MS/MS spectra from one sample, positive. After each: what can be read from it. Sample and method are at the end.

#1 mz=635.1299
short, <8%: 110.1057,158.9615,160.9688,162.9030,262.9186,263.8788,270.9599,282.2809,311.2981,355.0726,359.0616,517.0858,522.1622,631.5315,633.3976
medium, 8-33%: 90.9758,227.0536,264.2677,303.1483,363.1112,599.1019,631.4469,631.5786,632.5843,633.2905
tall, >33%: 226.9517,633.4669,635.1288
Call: Reads as inorganic or metal-containing ion. This scan alone may not settle the call. Confidence 0.78. Eluted at 6.9 min.

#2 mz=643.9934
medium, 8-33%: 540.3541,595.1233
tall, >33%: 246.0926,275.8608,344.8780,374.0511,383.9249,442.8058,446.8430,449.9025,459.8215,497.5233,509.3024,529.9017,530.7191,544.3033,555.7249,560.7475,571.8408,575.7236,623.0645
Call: Reads as inorganic or metal-containing ion. Confidence 0.65. Eluted at 1.6 min.

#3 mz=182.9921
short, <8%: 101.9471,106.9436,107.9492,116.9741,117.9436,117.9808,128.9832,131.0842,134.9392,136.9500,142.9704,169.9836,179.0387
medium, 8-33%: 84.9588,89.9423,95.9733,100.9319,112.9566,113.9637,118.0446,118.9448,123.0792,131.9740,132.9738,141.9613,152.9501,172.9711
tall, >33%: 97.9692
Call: Reads as inorganic or metal-containing ion. Confidence 0.65. Eluted at 1.2 min.

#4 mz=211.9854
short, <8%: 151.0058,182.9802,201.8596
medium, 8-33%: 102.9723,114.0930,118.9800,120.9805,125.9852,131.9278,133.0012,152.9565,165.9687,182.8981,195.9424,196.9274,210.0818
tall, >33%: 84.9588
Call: Reads as inorganic or metal-containing ion. Confidence 0.65. Eluted at 2.0 min.

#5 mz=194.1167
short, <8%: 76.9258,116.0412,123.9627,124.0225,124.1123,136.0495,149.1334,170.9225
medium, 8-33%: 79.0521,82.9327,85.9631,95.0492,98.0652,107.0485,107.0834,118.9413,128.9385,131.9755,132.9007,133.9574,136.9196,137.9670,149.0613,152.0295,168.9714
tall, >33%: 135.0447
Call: Ion formula probably C11H16NO2+. Confidence 0.81. Eluted at 1.0 min.
Assigned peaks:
  m/z 95.0492 C6H7O+
  m/z 107.0485 C7H7O+
  m/z 124.1123 C8H14N+
  m/z 135.0447 C8H7O2+

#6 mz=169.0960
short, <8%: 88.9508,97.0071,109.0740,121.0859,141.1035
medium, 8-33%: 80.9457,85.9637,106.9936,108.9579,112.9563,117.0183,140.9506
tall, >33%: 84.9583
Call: Ion formula probably C8H13N2O2+. Possibly formed in the source. Much of the strong signal is not assigned to this ion. Eluted at 1.7 min.

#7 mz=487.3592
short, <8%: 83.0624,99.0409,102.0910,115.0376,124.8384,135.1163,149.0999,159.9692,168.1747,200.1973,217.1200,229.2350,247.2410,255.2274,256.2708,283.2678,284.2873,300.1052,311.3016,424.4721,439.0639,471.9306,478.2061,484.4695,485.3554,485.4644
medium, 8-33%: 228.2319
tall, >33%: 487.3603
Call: Small ions: 168.1747 C11H22N+, 135.1163 C10H15+. Eluted at 6.7 min.

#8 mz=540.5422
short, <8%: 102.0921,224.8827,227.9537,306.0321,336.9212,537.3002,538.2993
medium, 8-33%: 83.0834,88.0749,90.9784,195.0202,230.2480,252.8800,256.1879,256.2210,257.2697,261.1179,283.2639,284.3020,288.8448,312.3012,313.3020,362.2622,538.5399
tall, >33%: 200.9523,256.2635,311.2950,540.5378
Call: Small ions: 102.0921 C5H12NO+, 88.0749 C4H10NO+. Eluted at 6.8 min.

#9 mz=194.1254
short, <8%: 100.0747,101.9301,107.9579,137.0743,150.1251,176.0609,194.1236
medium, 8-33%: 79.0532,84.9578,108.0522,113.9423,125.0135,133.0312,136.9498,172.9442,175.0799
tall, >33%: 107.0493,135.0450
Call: Ion formula probably C12H17O2+. What was isolated is the M+1 isotope of that ion. Confidence 0.76. Eluted at 3.8 min.

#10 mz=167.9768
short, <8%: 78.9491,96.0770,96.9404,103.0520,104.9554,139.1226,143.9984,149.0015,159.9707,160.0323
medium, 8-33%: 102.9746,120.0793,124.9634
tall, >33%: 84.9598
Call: Reads as inorganic or metal-containing ion. This scan alone may not settle the call. Confidence 0.78. Eluted at 1.3 min.

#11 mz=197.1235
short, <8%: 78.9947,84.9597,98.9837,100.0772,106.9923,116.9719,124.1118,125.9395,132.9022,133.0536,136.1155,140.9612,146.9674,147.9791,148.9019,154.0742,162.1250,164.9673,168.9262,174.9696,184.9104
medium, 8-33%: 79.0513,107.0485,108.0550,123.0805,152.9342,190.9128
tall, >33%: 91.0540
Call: Small ions: 124.1118 C8H14N+. Eluted at 2.7 min.

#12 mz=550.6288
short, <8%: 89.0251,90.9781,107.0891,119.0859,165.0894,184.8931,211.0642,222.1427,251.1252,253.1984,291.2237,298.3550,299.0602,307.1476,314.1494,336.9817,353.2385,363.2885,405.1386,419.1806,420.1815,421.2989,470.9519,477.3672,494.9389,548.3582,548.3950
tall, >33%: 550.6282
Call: Ion formula probably C38H80N+. Eluted at 6.9 min.

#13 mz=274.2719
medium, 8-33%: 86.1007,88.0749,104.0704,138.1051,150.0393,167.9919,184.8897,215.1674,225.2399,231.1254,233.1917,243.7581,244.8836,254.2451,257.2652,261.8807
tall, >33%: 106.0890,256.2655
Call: Small ions: 104.0704 C4H10NO2+, 88.0749 C4H10NO+. Eluted at 6.8 min.

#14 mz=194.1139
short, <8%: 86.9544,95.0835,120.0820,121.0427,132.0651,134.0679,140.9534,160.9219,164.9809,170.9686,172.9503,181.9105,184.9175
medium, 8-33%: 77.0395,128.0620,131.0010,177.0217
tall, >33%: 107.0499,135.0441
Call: Unknown. Eluted at 3.6 min.

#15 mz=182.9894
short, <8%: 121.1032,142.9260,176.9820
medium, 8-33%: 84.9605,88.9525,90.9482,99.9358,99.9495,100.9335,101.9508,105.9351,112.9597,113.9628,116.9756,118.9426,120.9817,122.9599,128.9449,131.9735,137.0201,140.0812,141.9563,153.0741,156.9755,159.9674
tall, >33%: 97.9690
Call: Reads as inorganic or metal-containing ion. Confidence 0.65. Eluted at 2.2 min.

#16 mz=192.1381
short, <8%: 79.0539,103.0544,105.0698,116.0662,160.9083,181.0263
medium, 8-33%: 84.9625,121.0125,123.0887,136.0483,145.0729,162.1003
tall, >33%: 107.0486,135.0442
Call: Composition C12H18NO+; not identified further. Much of the strong signal is not assigned to this ion. Eluted at 2.3 min.

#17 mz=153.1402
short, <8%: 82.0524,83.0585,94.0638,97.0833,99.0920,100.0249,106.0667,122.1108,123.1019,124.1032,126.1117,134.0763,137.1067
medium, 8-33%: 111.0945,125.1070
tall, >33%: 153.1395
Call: Small ions: 125.1070 C7H13N2+, 99.0920 C5H11N2+. Eluted at 6.8 min.

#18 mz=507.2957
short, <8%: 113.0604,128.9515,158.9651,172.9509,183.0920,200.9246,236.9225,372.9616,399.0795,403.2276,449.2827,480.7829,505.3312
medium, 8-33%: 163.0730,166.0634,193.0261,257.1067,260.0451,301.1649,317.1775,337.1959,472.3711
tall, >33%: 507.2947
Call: Ion formula probably C26H44NaO8+. This scan alone may not settle the call. Eluted at 6.5 min.

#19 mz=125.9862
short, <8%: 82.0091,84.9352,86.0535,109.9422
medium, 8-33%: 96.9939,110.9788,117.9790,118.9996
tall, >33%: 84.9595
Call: Reads as inorganic or metal-containing ion. Confidence 0.65. Eluted at 0.9 min.

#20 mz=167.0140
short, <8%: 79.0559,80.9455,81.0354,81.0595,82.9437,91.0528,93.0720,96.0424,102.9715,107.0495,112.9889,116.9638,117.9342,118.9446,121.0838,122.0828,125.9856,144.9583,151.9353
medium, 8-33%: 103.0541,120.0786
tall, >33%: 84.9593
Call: Reads as inorganic or metal-containing ion. This scan alone may not settle the call. Confidence 0.67. Eluted at 1.3 min.

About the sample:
Acquired on: maXis
Run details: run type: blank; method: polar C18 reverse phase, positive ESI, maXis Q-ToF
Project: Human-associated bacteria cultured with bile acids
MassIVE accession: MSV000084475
